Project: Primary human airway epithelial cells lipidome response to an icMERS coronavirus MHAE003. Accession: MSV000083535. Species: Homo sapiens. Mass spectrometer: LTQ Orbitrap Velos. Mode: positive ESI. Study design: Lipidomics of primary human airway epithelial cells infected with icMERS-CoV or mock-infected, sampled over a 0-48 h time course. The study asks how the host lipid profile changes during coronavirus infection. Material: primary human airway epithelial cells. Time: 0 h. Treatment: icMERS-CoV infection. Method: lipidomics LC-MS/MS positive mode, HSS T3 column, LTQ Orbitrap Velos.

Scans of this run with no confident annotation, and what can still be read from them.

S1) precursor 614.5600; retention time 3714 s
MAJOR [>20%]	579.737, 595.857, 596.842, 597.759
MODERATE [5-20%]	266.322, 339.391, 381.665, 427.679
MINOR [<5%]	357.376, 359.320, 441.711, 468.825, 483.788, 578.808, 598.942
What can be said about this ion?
Likely inorganic or metal-containing ion. (p = 0.65)

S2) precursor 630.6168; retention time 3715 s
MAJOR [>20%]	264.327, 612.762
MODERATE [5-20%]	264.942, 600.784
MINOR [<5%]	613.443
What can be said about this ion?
Composition C42H80NO2+; not identified further. This scan alone may not settle the call. Much of the strong signal is not assigned to this ion.

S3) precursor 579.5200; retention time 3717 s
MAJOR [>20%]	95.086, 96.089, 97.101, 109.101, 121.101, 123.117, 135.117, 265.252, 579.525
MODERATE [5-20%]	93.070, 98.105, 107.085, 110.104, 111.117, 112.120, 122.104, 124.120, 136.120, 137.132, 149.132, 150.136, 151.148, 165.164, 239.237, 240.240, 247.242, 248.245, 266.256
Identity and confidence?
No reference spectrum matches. No confident formula. Small ions: 165.164 C12H21+, 151.148 C11H19+, 149.132 C11H17+, 137.132 C10H17+, 135.117 C10H15+, 123.117 C9H15+, 121.101 C9H13+, 111.117 C8H15+, 109.101 C8H13+, 107.085 C8H11+, 97.101 C7H13+, 95.086 C7H11+, 93.070 C7H9+.

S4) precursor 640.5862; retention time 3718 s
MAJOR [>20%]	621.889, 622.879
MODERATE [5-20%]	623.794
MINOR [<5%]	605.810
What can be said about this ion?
Composition C39H78NO5+; not identified further. This scan alone may not settle the call. Much of the strong signal is not assigned to this ion.

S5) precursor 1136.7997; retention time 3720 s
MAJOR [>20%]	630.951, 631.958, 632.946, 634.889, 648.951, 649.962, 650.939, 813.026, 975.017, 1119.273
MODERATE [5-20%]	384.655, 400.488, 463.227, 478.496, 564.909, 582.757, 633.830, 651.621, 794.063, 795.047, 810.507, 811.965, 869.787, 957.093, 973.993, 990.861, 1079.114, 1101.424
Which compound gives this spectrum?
Tentative composition C60H112NO18+. What was isolated is the M+2 isotope of that ion.

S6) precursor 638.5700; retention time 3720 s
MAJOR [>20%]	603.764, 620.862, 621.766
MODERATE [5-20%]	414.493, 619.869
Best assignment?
Tentative composition C39H76NO5+.

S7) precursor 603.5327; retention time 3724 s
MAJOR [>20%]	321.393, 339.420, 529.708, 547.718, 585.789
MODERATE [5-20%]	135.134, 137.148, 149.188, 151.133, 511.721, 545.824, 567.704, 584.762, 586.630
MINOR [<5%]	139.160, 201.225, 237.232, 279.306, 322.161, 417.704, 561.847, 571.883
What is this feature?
Composition C39H71O4+; not identified further. This scan alone may not settle the call.

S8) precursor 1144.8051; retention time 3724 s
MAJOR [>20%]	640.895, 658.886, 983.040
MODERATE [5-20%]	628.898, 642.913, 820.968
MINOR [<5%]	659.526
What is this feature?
Tentative composition C62H114NO17+. This scan alone may not settle the call. Much of the strong signal is not assigned to this ion.

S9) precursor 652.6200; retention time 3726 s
MAJOR [>20%]	282.279 [C18H36NO+], 300.289 [C18H38NO2+], 634.612 [C41H80NO3+]
MODERATE [5-20%]	264.268 [C18H34N+], 265.252 [C18H33O+], 318.300 [C18H40NO3+], 616.602 [C41H78NO2+], 652.619 [precursor]
MINOR [<5%]	335.330
What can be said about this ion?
A weak lead: Cer 41:1;O3, C41H81NO4, [M+H]+. (p = 0.54)

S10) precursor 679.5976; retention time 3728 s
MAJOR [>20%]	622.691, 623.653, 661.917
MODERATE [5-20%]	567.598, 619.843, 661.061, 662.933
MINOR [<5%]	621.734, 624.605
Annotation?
Likely inorganic or metal-containing ion. (p = 0.65)

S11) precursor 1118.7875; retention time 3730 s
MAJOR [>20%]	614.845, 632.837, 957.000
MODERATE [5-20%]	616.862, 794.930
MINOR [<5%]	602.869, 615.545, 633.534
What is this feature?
Composition C60H112NO17+; not identified further. This scan alone may not settle the call. Much of the strong signal is not assigned to this ion.

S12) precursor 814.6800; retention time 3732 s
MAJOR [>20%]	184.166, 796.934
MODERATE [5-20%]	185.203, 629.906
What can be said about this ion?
Tentative composition C46H93N3O6P+. This scan alone may not settle the call. Much of the strong signal is not assigned to this ion.

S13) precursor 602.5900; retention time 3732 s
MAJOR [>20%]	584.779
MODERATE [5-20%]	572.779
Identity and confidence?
Tentative composition C40H76NO2+. This scan alone may not settle the call. Much of the strong signal is not assigned to this ion.

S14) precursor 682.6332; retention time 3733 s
MAJOR [>20%]	264.269 [C18H34N+], 265.252 [C18H33O+], 282.279 [C18H36NO+], 300.290 [C18H38NO2+]
MODERATE [5-20%]	95.086 [C7H11+], 109.101 [C8H13+], 252.268 [C17H34N+], 270.279 [C17H36NO+], 646.611 [C42H80NO3+], 664.621 [C42H82NO4+]
MINOR [<5%]	97.101, 121.101, 254.284, 318.300
Annotation?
A weak lead: Cer 42:1;O4, C42H83NO5, [M+H]+. (p = 0.55)

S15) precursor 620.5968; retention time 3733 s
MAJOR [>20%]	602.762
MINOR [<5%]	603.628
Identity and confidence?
Likely inorganic or metal-containing ion. (p = 0.65)

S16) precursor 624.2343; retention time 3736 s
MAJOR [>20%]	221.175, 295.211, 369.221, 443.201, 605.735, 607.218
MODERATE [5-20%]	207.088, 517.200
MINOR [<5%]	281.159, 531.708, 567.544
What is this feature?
Likely siloxane background ion. This scan alone may not settle the call. (p = 0.93)

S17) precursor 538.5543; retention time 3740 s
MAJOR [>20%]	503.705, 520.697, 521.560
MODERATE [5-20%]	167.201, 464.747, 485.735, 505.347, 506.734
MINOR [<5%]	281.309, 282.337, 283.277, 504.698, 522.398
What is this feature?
Tentative composition C35H72NO2+. This scan alone may not settle the call.

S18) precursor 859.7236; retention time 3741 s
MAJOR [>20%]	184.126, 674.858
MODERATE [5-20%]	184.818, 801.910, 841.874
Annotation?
Probably SM 44:1;O3, C49H99N2O7P, as [M+H]+. This scan alone may not settle the call. (p = 0.71)

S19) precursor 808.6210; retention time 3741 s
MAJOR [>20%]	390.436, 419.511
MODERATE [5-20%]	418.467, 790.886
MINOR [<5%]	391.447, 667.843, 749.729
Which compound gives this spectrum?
Tentative composition C47H87NO7P+. This scan alone may not settle the call. Much of the strong signal is not assigned to this ion.
